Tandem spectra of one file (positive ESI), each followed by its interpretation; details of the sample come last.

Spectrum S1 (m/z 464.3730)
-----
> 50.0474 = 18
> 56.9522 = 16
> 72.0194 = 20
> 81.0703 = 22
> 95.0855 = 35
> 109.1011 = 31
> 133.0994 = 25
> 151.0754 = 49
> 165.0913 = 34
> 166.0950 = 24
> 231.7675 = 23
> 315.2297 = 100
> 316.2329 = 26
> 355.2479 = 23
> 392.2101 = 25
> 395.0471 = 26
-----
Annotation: Best ion formula, uncertain: C28H50NO4+. Eluted at 7.3 min.

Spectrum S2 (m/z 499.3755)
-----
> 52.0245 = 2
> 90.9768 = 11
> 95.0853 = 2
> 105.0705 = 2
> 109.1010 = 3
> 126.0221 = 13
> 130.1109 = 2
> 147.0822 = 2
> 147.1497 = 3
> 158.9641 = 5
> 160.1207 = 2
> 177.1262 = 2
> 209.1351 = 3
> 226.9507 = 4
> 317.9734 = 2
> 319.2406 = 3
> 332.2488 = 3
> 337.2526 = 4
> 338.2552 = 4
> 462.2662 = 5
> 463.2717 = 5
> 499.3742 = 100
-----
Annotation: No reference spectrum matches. No confident formula. Fragments with one fitting formula: 147.1497 C7H19N2O+, 109.1010 C8H13+, 105.0705 C8H9+, 95.0853 C7H11+. Eluted at 7.3 min.

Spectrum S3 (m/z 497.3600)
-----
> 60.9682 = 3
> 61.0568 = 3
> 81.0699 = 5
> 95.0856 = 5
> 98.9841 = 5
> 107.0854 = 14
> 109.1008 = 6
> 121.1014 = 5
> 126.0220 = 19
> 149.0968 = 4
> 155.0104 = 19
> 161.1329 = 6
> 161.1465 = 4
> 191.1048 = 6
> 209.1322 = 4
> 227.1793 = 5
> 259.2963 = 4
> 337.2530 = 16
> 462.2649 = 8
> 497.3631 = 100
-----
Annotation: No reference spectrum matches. No confident formula. Fragments with one fitting formula: 161.1329 C12H17+, 149.0968 C10H13O+, 121.1014 C9H13+, 109.1008 C8H13+, 107.0854 C8H11+, 95.0856 C7H11+, 81.0699 C6H9+. Eluted at 7.5 min.

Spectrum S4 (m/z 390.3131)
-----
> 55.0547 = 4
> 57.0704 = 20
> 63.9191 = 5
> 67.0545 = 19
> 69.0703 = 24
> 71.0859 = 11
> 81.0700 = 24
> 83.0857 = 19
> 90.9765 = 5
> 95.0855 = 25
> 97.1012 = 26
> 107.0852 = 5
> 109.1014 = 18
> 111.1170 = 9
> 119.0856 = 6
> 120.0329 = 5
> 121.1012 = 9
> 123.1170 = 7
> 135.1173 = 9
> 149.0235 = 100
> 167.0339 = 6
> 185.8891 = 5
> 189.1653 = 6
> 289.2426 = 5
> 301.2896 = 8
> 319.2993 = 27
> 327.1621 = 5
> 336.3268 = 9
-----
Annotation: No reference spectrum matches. No confident formula. Fragments with one fitting formula: 135.1173 C10H15+, 123.1170 C9H15+, 121.1012 C9H13+, 119.0856 C9H11+, 111.1170 C8H15+, 109.1014 C8H13+, 107.0852 C8H11+, 97.1012 C7H13+, 95.0855 C7H11+, 83.0857 C6H11+, 81.0700 C6H9+, 71.0859 C5H11+, 69.0703 C5H9+, 67.0545 C5H7+, 57.0704 C4H9+. Eluted at 7.7 min.

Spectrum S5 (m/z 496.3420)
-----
> 71.0495 = 11 (C4H7O+)
> 81.0701 = 23 (C6H9+)
> 90.9767 = 15
> 93.0699 = 22 (C7H9+)
> 95.0856 = 31 (C7H11+)
> 105.0698 = 14 (C8H9+)
> 107.0856 = 25 (C8H11+)
> 109.1012 = 35 (C8H13+)
> 119.0854 = 20 (C9H11+)
> 121.1010 = 20 (C9H13+)
> 127.1120 = 21 (C8H15O+)
> 133.1014 = 20 (C10H13+)
> 135.1168 = 45 (C10H15+)
> 147.1169 = 17 (C11H15+)
> 153.1275 = 19 (C10H17O+)
> 155.0105 = 14
> 161.1326 = 10 (C12H17+)
> 173.1324 = 14 (C13H17+)
> 175.1484 = 13 (C13H19+)
> 187.0754 = 100 (C12H11O2+)
> 187.1484 = 9 (C14H19+)
> 189.1640 = 14 (C14H21+)
> 199.0754 = 10 (C13H11O2+)
> 203.1801 = 11 (C15H23+)
> 225.0907 = 10 (C15H13O2+)
> 227.1074 = 14 (C15H15O2+)
> 253.1215 = 16 (C17H17O2+)
> 349.2115 = 16
-----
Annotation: C31H46NO4+; most likely C31H42O4 as [M+NH4]+. No structure assigned. Class: Prenol lipids. Estimated probability 0.87. Eluted at 7.8 min.

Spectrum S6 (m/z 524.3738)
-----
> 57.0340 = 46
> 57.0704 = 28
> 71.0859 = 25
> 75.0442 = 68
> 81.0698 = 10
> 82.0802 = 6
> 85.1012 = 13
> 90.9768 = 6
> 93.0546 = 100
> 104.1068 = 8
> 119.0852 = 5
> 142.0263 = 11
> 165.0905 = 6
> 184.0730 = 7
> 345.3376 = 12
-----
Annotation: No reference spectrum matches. Formula candidates: C33H50NO4+, score 0.80. Top candidate: [M+H]+ of C33H49NO4. Assuming C33H50NO4+: main product ions: 165.0905 C10H13O2+, 119.0852 C9H11+, 104.1068 C5H14NO+, 93.0546 C3H9O3+, 85.1012 C6H13+, 81.0698 C6H9+, 75.0442 C3H7O2+, 71.0859 C5H11+, 57.0704 C4H9+, 57.0340 C3H5O+. Eluted at 7.8 min.

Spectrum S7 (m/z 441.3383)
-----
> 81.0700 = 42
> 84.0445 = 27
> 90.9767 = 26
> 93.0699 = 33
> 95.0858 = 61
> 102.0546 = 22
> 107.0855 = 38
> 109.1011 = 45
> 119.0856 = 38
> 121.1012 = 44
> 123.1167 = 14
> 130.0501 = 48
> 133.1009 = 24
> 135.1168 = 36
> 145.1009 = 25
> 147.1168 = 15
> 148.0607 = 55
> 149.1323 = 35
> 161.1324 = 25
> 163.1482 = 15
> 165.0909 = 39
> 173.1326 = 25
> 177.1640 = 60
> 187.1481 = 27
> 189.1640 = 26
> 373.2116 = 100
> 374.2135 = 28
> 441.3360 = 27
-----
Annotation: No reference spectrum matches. No confident formula. Fragments with one fitting formula: 173.1326 C13H17+, 163.1482 C12H19+, 161.1324 C12H17+, 149.1323 C11H17+, 147.1168 C11H15+, 145.1009 C11H13+, 135.1168 C10H15+, 133.1009 C10H13+, 130.0501 C5H8NO3+, 123.1167 C9H15+, 121.1012 C9H13+, 119.0856 C9H11+, 109.1011 C8H13+, 107.0855 C8H11+, 102.0546 C4H8NO2+, 95.0858 C7H11+, 93.0699 C7H9+, 84.0445 C4H6NO+, 81.0700 C6H9+. Eluted at 7.8 min.

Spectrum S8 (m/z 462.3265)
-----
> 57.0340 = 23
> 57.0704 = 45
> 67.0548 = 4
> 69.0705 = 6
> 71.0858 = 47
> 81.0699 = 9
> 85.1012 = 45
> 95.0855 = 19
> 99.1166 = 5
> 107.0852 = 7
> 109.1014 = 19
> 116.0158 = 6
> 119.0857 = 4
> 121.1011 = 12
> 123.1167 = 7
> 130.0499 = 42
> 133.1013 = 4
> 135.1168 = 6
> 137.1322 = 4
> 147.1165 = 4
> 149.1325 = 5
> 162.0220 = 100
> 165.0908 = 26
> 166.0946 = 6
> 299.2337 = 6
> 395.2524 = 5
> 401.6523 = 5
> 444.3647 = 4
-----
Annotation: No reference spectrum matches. Formula candidates: C24H48NO5S+, score 0.11. Fragments with one fitting formula: 135.1168 C10H15+, 130.0499 C5H8NO3+, 123.1167 C9H15+, 121.1011 C9H13+, 109.1014 C8H13+, 107.0852 C8H11+, 95.0855 C7H11+, 85.1012 C6H13+, 81.0699 C6H9+, 71.0858 C5H11+, 69.0705 C5H9+, 57.0704 C4H9+, 57.0340 C3H5O+. Eluted at 7.9 min.

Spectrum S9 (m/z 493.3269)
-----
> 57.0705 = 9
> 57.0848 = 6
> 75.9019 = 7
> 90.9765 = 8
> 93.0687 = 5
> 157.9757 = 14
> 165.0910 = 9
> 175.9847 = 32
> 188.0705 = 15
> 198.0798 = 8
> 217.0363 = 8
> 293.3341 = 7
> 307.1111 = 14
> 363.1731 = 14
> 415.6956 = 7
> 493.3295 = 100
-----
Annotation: Best ion formula, uncertain: C28H47NO4P+. The selected precursor is its M+1 isotope peak. Eluted at 8.1 min.

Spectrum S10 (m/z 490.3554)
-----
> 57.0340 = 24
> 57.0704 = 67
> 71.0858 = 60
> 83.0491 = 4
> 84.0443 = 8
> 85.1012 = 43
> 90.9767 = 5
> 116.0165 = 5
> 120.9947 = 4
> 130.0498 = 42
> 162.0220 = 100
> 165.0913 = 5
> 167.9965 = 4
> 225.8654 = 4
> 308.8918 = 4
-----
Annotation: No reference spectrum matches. Formula candidates: C26H52NO5S+, score 0.69. Assuming C26H52NO5S+: peaks explained: 167.9965 C3H6NO5S+, 165.0913 C10H13O2+, 162.0220 C5H8NO3S+, 130.0498 C5H8NO3+, 120.9947 C3H5O3S+, 116.0165 C4H6NOS+, 85.1012 C6H13+, 84.0443 C4H6NO+, 83.0491 C5H7O+, 71.0858 C5H11+, 57.0704 C4H9+, 57.0340 C3H5O+. Eluted at 8.5 min.

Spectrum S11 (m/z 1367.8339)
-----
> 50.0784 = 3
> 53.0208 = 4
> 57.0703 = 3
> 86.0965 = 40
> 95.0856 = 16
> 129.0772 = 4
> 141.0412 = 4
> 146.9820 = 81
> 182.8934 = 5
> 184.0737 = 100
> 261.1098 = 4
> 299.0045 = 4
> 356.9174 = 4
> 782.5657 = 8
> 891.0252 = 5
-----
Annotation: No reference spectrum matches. No confident formula. Fragments with one fitting formula: 95.0856 C7H11+, 86.0965 C5H12N+. Eluted at 8.8 min.
